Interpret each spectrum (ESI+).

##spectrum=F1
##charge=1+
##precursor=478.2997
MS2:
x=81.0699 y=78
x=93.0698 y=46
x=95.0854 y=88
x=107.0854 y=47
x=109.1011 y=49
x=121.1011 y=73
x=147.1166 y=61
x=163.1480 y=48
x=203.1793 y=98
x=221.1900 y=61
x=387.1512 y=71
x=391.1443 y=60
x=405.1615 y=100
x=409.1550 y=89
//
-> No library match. No formula scored well. By mass alone: 163.1480 C12H19+, 147.1166 C11H15+, 121.1011 C9H13+, 109.1011 C8H13+, 107.0854 C8H11+, 95.0854 C7H11+, 93.0698 C7H9+, 81.0699 C6H9+. Observed at 332 s.

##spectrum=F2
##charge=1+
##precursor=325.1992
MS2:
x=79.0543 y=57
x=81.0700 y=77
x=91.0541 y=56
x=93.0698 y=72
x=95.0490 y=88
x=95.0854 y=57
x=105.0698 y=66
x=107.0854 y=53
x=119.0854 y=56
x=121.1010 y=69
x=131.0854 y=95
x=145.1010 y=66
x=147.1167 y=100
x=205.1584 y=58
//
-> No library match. No formula scored well. By mass alone: 147.1167 C11H15+, 145.1010 C11H13+, 131.0854 C10H11+, 121.1010 C9H13+, 119.0854 C9H11+, 107.0854 C8H11+, 105.0698 C8H9+, 95.0854 C7H11+, 95.0490 C6H7O+, 93.0698 C7H9+, 91.0541 C7H7+, 81.0700 C6H9+, 79.0543 C6H7+. Observed at 332 s.

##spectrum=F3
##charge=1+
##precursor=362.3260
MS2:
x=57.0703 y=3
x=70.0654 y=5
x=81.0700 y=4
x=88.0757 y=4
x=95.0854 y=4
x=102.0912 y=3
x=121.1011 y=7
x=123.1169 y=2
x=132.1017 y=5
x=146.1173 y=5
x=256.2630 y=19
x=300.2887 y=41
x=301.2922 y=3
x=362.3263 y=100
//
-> Best ion formula, uncertain: C20H44NO4+. Likely class: Organonitrogen compounds. A better scan would help confirm this. Confidence 0.90. Observed at 332 s.
Peak assignments: 362.3263 = C20H44NO4+ (precursor); 300.2887 = C18H38NO2+ (C2H6O2 lost); 256.2630 = C16H34NO+; 146.1173 = C7H16NO2+; 132.1017 = C6H14NO2+; 123.1169 = C9H15+; 121.1011 = C9H13+; 102.0912 = C5H12NO+; 95.0854 = C7H11+; 88.0757 = C4H10NO+; 81.0700 = C6H9+; 70.0654 = C4H8N+; 57.0703 = C4H9+

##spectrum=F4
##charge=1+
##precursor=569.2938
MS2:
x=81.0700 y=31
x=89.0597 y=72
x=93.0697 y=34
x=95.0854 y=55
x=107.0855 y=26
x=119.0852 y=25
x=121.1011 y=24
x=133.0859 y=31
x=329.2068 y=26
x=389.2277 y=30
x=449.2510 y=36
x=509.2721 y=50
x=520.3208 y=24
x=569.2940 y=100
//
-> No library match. No formula scored well. Precursor loses C2H4O2 to 509.2721. By mass alone: 121.1011 C9H13+, 119.0852 C9H11+, 107.0855 C8H11+, 95.0854 C7H11+, 93.0697 C7H9+, 89.0597 C4H9O2+, 81.0700 C6H9+. Observed at 333 s.

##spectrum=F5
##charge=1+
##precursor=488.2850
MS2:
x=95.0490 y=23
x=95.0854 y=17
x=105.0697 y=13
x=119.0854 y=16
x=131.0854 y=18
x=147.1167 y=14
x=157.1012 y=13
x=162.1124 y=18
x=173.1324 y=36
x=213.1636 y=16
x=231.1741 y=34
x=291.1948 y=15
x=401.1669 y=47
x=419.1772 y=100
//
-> Likely formula C24H38O9 ([M+NH4]+, ion C24H42NO9+). Confidence 0.94. Observed at 333 s.
Peak assignments: 291.1948 = C18H27O3+; 231.1741 = C16H23O+; 213.1636 = C16H21+; 173.1324 = C13H17+; 162.1124 = C7H16NO3+; 157.1012 = C12H13+; 147.1167 = C11H15+; 131.0854 = C10H11+; 119.0854 = C9H11+; 105.0697 = C8H9+; 95.0854 = C7H11+; 95.0490 = C6H7O+

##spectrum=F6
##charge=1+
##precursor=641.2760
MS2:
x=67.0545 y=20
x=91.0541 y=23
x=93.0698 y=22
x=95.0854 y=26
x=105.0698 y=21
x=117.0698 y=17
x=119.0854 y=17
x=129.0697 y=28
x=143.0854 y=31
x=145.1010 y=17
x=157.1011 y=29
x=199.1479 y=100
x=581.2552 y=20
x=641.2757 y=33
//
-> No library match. Candidate ion formulas, none certain: C26H45N2O16+ 0.51. If C26H45N2O16+: assigned ions: 581.2552 C24H41N2O14+, 199.1479 C15H19+, 157.1011 C12H13+, 145.1010 C11H13+, 143.0854 C11H11+, 129.0697 C10H9+, 119.0854 C9H11+, 117.0698 C9H9+, 105.0698 C8H9+, 95.0854 C7H11+, 93.0698 C7H9+, 91.0541 C7H7+, 67.0545 C5H7+. Precursor loses C2H4O2 to 581.2552. Observed at 334 s.

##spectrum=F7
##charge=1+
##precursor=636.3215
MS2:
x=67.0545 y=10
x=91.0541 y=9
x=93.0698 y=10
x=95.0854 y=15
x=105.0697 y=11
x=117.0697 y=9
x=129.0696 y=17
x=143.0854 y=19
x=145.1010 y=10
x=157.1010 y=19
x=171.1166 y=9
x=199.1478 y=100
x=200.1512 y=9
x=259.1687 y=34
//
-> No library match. Candidate ion formulas, none certain: C29H50NO14+ 0.69. Top candidate: [M+NH4]+ of C29H46O14. If C29H50NO14+: peaks explained: 259.1687 C17H23O2+, 199.1478 C15H19+, 171.1166 C13H15+, 157.1010 C12H13+, 145.1010 C11H13+, 143.0854 C11H11+, 129.0696 C10H9+, 117.0697 C9H9+, 105.0697 C8H9+, 95.0854 C7H11+, 93.0698 C7H9+, 91.0541 C7H7+, 67.0545 C5H7+. Observed at 334 s.

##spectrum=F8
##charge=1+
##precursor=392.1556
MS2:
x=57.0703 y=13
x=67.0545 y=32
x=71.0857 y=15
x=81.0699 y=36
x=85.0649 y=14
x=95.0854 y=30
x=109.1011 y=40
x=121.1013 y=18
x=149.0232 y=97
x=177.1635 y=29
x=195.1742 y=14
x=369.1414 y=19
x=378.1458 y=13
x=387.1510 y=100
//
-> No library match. No formula scored well. By mass alone: 121.1013 C9H13+, 109.1011 C8H13+, 95.0854 C7H11+, 85.0649 C5H9O+, 81.0699 C6H9+, 71.0857 C5H11+, 67.0545 C5H7+, 57.0703 C4H9+. Observed at 334 s.

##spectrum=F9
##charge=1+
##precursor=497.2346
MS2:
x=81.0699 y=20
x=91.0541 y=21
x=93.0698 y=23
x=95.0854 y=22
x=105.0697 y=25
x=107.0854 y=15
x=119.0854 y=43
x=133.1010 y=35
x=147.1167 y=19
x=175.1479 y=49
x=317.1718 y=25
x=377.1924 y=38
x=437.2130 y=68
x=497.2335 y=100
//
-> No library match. Candidate ion formulas, none certain: C20H37N2O12+ 0.23; C23H38NaO10+ 0.10. Precursor loses C2H4O2 to 437.2130, C6H12O6 to 317.1718. By mass alone: 147.1167 C11H15+, 119.0854 C9H11+, 107.0854 C8H11+, 105.0697 C8H9+, 95.0854 C7H11+, 93.0698 C7H9+, 91.0541 C7H7+, 81.0699 C6H9+. Observed at 335 s.

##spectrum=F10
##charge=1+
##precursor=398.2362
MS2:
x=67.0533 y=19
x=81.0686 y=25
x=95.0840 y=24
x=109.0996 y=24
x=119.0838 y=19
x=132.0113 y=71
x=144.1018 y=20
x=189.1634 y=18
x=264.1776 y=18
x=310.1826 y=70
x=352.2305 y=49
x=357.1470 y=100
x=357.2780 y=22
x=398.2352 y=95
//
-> Ion formula C21H36NO4S+; adduct and structure open. A better scan would help confirm this. Observed at 336 s.

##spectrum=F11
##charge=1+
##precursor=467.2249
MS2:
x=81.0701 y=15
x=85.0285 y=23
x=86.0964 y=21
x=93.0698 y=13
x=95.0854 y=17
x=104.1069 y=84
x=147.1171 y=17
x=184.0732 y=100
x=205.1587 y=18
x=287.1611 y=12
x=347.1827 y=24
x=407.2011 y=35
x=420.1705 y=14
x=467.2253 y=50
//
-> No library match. No formula scored well. Precursor loses C6H12O6 to 287.1611. By mass alone: 147.1171 C11H15+, 104.1069 C5H14NO+, 95.0854 C7H11+, 93.0698 C7H9+, 86.0964 C5H12N+, 85.0285 C4H5O2+, 81.0701 C6H9+. Observed at 336 s.

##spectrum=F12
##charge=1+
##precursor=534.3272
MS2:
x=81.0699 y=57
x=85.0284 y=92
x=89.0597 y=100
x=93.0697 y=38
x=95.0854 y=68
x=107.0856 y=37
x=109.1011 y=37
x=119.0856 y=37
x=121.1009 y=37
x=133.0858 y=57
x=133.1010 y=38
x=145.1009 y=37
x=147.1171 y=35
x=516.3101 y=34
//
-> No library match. Candidate ion formulas, none certain: C26H48NO10+ 0.56. If C26H48NO10+: peaks explained: 147.1171 C11H15+, 145.1009 C11H13+, 121.1009 C9H13+, 119.0856 C9H11+, 109.1011 C8H13+, 107.0856 C8H11+, 95.0854 C7H11+, 93.0697 C7H9+, 89.0597 C4H9O2+, 85.0284 C4H5O2+, 81.0699 C6H9+. Observed at 336 s.

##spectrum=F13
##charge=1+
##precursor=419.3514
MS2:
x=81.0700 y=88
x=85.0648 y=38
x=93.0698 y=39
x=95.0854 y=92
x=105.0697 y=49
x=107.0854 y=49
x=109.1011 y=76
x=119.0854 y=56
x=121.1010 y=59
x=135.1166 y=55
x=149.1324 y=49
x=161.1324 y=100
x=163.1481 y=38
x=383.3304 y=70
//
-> Likely formula C27H46O3 ([M+H]+, ion C27H47O3+). Confidence 0.74. Observed at 336 s.
Peak assignments: 383.3304 = C27H43O+ (2 H2O lost); 163.1481 = C12H19+; 161.1324 = C12H17+; 149.1324 = C11H17+; 135.1166 = C10H15+; 121.1010 = C9H13+; 119.0854 = C9H11+; 109.1011 = C8H13+; 107.0854 = C8H11+; 105.0697 = C8H9+; 95.0854 = C7H11+; 93.0698 = C7H9+; 85.0648 = C5H9O+; 81.0700 = C6H9+

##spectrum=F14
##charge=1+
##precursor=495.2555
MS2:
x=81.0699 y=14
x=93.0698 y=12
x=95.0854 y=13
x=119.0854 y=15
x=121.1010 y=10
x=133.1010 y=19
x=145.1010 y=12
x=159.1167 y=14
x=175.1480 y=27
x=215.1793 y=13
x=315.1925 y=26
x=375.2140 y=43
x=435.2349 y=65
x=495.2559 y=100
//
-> Likely formula C24H40O9 ([M+Na]+, ion C24H40NaO9+). Confidence 0.78. Observed at 337 s.
Peak assignments: 495.2559 = C24H40NaO9+ (precursor); 435.2349 = C22H36NaO7+ (C2H4O2 lost); 375.2140 = C20H32NaO5+; 315.1925 = C18H28NaO3+; 215.1793 = C16H23+; 175.1480 = C13H19+; 159.1167 = C12H15+; 145.1010 = C11H13+; 121.1010 = C9H13+; 119.0854 = C9H11+; 95.0854 = C7H11+; 93.0698 = C7H9+; 81.0699 = C6H9+

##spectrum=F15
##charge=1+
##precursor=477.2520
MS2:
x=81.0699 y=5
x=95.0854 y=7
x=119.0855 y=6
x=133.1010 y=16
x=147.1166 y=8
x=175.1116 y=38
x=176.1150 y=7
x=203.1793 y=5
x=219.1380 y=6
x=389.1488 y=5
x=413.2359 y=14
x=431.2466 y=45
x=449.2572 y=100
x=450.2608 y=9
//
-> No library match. Candidate ion formulas, none certain: C32H33N2O2+ 0.41; C24H37N4O4S+ 0.37; C25H38N2O5P+ 0.20. Precursor loses CO to 449.2572, CH2O2 to 431.2466, CH2O2 + H2O to 413.2359. By mass alone: 147.1166 C11H15+, 119.0855 C9H11+, 95.0854 C7H11+, 81.0699 C6H9+. Observed at 338 s.

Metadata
Source: Homo sapiens
Instrument: Q Exactive
Study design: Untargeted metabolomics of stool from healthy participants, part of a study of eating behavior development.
Method: C18 RP-UHPLC, Q Exactive, positive mode
Material: stool
Clinical group: healthy
Extract: ethanol-water (9:1)
Dataset: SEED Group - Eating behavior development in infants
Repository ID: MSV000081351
